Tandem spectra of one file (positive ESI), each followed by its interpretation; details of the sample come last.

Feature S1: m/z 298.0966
82.028 6 C4H4NO+
97.093 6
119.033 9
123.081 6
136.062 100 C5H6N5+
137.060 19 C8H9O2+
164.091 13
165.039 6
169.022 8
187.110 9
Interpretation: [M+H]+ of C11H15N5O3S; a weak lead is 5'-methylthioadenosine, CSCC1OC(n2cnc3c(N)ncnc32)C(O)C1O or something close to it. RT = 78 s.
Chance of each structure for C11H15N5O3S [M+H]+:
5'-methylthioadenosine, CSCC1OC(n2cnc3c(N)ncnc32)C(O)C1O 0.07
CSC1C(O)C(CO)OC1n1cnc2c(N)ncnc21 0.05
2-(6-aminopurin-9-yl)-5-(2-sulfanylethyl)oxolane-3,4-diol, Nc1ncnc2c1ncn2C1OC(CCS)C(O)C1O 0.03
other 0.85

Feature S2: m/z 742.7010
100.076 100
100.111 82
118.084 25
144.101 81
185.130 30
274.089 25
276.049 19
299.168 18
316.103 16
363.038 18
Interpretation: Fragments with one fitting formula: 100.111 C6H14N+, 100.076 C5H10NO+. Formula: undetermined. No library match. RT = 104 s

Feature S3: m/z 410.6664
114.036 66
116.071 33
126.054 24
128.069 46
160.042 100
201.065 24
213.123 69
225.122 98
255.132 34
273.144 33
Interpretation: Fragments with one fitting formula: 116.071 C5H10NO2+. Formula: undetermined. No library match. RT = 99 s

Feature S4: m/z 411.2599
116.070 26 C5H10NO2+
136.062 100 C7H8N2O+•
162.042 93 C8H6N2O2+•
163.044 7
171.150 10
213.123 73 C10H17N2O3+
214.123 9 C14H16NO+
220.100 8
265.119 10
281.101 24 C12H15N3O5+•
Interpretation: [M+H]+ of C20H34N4O5; a weak lead is CC(C)C(N)C(=O)NC(C(=O)N1CCCC1C(=O)N1CCCC1C(=O)O)C(C)C or something close to it. Likely class: Polypeptides. RT = 102 s.
Chance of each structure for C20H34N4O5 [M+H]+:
CC(C)C(N)C(=O)NC(C(=O)N1CCCC1C(=O)N1CCCC1C(=O)O)C(C)C 0.60
other 0.40

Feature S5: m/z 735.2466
106.064 17
160.042 19 C6H10NO2S+
175.086 33 C10H11N2O+
189.069 20
191.085 26
279.116 24
307.110 77
324.137 100
325.141 23
368.129 27
Interpretation: Best ion formula, uncertain: C32H43N6O10S2+. RT = 82 s.
Chance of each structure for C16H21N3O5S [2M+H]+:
CC1(C)SC(C(NC(=O)C(N)c2ccccc2)C(=O)O)NC1C(=O)O 0.30
other 0.70

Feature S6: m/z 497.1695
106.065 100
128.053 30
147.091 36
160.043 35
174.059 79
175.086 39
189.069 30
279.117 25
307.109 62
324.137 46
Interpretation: Reads as calcium adduct ion (CaC17H35N3O9S+). RT = 108 s

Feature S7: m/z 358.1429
104.054 14 C4H10NS+
116.070 65 C5H10NO2+
117.068 9
139.088 9
167.081 100 C8H11N2O2+
168.086 11
195.080 9
217.131 10
229.153 20
263.138 10 C14H19N2O3+ (CH5NO2S lost)
Interpretation: Likely formula C15H23N3O5S ([M+H]+, ion C15H24N3O5S+). RT = 113 s.
Chance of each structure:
CSCCC(NC(=O)C1CCC(=O)N1)C(=O)N1CCCC1C(=O)O as [M+H]+ (in silico) 0.20
Glu-Met-Pro, CSCCC(NC(=O)C(N)CCC(=O)O)C(=O)N1CCCC1C(=O)O as [M+H-H2O]+ 0.04
other 0.76

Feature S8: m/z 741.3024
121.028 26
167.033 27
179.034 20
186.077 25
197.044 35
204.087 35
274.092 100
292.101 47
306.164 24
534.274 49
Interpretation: Formula: undetermined. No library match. RT = 92 s

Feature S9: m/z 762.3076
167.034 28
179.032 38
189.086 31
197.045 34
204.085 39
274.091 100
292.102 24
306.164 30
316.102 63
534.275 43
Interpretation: Formula: undetermined. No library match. RT = 102 s

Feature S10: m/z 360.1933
110.072 32 C5H8N3+
114.037 21
116.070 60 C5H10NO2+
120.081 100 C8H10N+
159.093 20
213.123 80 C10H17N2O3+
215.117 18
217.129 19
229.155 33 C11H21N2O3+
263.135 34
Interpretation: Best ion formula, uncertain: C19H26N3O4+. A better scan would help confirm this. RT = 115 s.
Chance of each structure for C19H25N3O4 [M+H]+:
Phe-Pro-Pro, NC(Cc1ccccc1)C(=O)N1CCCC1C(=O)N1CCCC1C(=O)O 0.23
Pro-Phe-Pro, O=C(NC(Cc1ccccc1)C(=O)N1CCCC1C(=O)O)C1CCCN1 0.06
other 0.71

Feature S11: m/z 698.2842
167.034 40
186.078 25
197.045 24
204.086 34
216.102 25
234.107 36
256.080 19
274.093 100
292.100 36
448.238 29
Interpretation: Formula: undetermined. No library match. RT = 60 s

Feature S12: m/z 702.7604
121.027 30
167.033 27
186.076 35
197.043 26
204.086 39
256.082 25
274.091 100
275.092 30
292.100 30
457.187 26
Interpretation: Formula: undetermined. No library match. RT = 57 s

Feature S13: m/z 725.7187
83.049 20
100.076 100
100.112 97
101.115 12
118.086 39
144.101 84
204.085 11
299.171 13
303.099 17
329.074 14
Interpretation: Fragments with one fitting formula: 118.086 C5H12NO2+, 100.112 C6H14N+, 100.076 C5H10NO+. Formula: undetermined. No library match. RT = 99 s

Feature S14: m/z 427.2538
98.061 15
106.062 9
126.057 12
183.149 42 C10H19N2O+
202.105 8
211.142 14
217.118 100 C9H17N2O4+
218.120 16
314.170 84 C14H24N3O5+
315.174 17
Interpretation: Likely formula C20H34N4O6 ([M+H]+, ion C20H35N4O6+). A better scan would help confirm this. RT = 99 s

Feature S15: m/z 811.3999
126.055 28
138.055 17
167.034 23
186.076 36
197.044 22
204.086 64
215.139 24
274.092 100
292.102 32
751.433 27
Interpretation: Formula: undetermined. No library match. RT = 111 s

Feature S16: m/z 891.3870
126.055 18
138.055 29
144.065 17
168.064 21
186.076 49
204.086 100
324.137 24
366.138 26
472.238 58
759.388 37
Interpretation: Fragments with one fitting formula: 144.065 C6H10NO3+, 138.055 C7H8NO2+, 126.055 C6H8NO2+. Formula: undetermined. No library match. RT = 101 s

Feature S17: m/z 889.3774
126.055 29 C6H8NO2+
144.064 17
167.033 14 C6H5N3O3+•
186.077 30 C8H12NO4+
187.073 14
204.085 82
233.149 100 C10H21N2O4+
274.091 38 C11H16NO7+
292.105 29 C14H16N2O5+•
436.228 22
Interpretation: Best ion formula, uncertain: C35H61N4O22+. RT = 68 s

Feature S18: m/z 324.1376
106.065 81 C7H8N+
114.036 49 C5H8NS+
128.052 60 C6H10NS+
147.092 37 C9H11N2+
160.043 100 C6H10NO2S+
174.060 41
175.088 25
189.069 31 C7H13N2O2S+
216.083 41 C13H14NS+
262.091 20
Interpretation: Likely CC1(C)SC(CNC(=O)C(N)c2ccccc2)NC1C(=O)O (C15H21N3O3S, [M+H]+). RT = 94 s.
Chance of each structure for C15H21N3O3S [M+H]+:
CC1(C)SC(CNC(=O)C(N)c2ccccc2)NC1C(=O)O 0.76
other 0.24

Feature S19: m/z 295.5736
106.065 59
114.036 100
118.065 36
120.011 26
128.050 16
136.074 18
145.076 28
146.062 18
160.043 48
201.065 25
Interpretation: Formula: undetermined. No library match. RT = 104 s

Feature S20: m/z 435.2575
106.063 30
147.044 100 C9H7O2+
185.165 33 C10H21N2O+
193.099 19
199.107 42 C9H15N2O3+
204.102 82 C12H14NO2+
204.135 41 C8H18N3O3+
227.104 31 C10H15N2O4+
275.175 26 C16H23N2O2+
292.203 36
Interpretation: Best ion formula, uncertain: C22H35N4O5+. A better scan would help confirm this. RT = 116 s

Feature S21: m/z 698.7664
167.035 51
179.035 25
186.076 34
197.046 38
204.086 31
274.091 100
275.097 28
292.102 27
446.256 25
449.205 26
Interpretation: Formula: undetermined. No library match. RT = 96 s

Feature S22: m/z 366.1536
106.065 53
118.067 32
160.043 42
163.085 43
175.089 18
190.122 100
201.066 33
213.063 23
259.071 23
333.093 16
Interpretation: [M+H]+ of C18H23NO7; a weak lead is CC(C)CC1=CC2C(OC(=O)C3OC(O)(CO)C(O)C3O)=CN=C2C=C1 or something close to it. RT = 106 s

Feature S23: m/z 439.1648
106.065 100 C7H8N+
128.053 41 C6H10NS+
147.091 21 C9H11N2+
160.042 29 C6H10NO2S+
174.058 97 C7H12NO2S+
175.086 34 C10H11N2O+
177.101 29 C10H13N2O+
189.070 22
307.109 31 C18H15N2O3+
324.136 32 C15H22N3O3S+
Interpretation: Likely formula C19H26N4O6S ([M+H]+, ion C19H27N4O6S+). A better scan would help confirm this. RT = 110 s

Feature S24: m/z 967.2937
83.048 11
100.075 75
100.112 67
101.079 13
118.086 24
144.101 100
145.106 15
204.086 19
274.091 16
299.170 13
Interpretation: Fragments with one fitting formula: 118.086 C5H12NO2+, 100.112 C6H14N+. Formula: undetermined. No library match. RT = 104 s

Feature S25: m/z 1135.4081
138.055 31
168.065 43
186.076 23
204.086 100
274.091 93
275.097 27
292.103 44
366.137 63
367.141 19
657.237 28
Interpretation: Fragments with one fitting formula: 138.055 C7H8NO2+. Formula: undetermined. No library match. RT = 51 s

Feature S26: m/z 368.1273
106.065 9 C7H8N+
134.059 5 C8H8NO+
148.075 14 C9H10NO+
160.042 8 C6H10NO2S+
160.076 6 C10H10NO+
174.091 6 C11H12NO+
175.095 6
189.069 6
190.122 100 C12H16NO+
191.126 14
Interpretation: Best ion formula, uncertain: C16H22N3O5S+. RT = 103 s.
Chance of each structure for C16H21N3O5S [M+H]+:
CC1(C)SC(C(NC(=O)C(N)c2ccccc2)C(=O)O)NC1C(=O)O 0.39
CC1(C)SC(C(NC(=O)C(N)c2ccccc2)C2OO2)NC1C(=O)O 0.03
CC(C)(S)C(N=CC(NC(=O)C(N)c1ccccc1)C(=O)O)C(=O)O (in silico) 0.03
other 0.55

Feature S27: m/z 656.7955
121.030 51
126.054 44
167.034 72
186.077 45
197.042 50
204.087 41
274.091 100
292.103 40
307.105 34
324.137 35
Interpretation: Formula: undetermined. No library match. RT = 95 s

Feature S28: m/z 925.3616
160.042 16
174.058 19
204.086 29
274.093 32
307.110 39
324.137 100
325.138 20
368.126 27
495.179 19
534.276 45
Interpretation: Formula: undetermined. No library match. RT = 94 s

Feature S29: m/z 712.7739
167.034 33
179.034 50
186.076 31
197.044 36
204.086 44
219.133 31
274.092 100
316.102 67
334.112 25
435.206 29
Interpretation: Formula: undetermined. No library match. RT = 97 s

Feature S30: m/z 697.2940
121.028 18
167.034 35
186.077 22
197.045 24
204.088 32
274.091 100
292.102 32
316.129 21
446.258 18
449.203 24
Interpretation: Formula: undetermined. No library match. RT = 99 s

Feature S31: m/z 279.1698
86.096 9 C5H12N+
91.054 12 C7H7+
103.051 24
106.063 9
114.036 18
120.080 100 C8H10N+
128.054 20
157.061 10 C6H9N2O3+
179.085 14 C14H11+
261.105 15
Interpretation: Likely formula C15H22N2O3 ([M+H]+, ion C15H23N2O3+). RT = 115 s.
Chance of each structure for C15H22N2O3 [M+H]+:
H-Phe-Leu-OH, CC(C)CC(NC(=O)C(N)Cc1ccccc1)C(=O)O 0.15
other 0.85

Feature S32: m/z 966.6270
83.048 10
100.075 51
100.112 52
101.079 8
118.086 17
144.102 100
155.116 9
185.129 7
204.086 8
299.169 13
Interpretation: Fragments with one fitting formula: 144.102 C7H14NO2+, 118.086 C5H12NO2+, 100.112 C6H14N+. Formula: undetermined. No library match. RT = 106 s

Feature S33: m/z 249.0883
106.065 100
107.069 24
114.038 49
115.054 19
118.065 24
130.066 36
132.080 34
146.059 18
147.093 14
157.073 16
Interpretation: Fragments with one fitting formula: 132.080 C9H10N+, 118.065 C8H8N+, 115.054 C9H7+, 106.065 C7H8N+. Formula: undetermined. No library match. RT = 109 s

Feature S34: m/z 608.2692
121.028 44 C7H5O2+
167.034 40 C8H7O4+
179.032 32
186.074 30
196.061 31 C9H10NO4+
197.044 42 C9H9O5+
204.087 36 C8H14NO5+
256.079 28
274.091 100 C11H16NO7+
444.242 34
Interpretation: Best ion formula, uncertain: C30H42NO12+. RT = 52 s

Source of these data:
Sample origin: Mus musculus
Acquired on: impact
Genotype: ApoE knockout
Material: feces
Dataset: ApoE-Knockout Mice Hypoxia Antibiotics
Tags: Fecal, Mouse, Hypoxia
MassIVE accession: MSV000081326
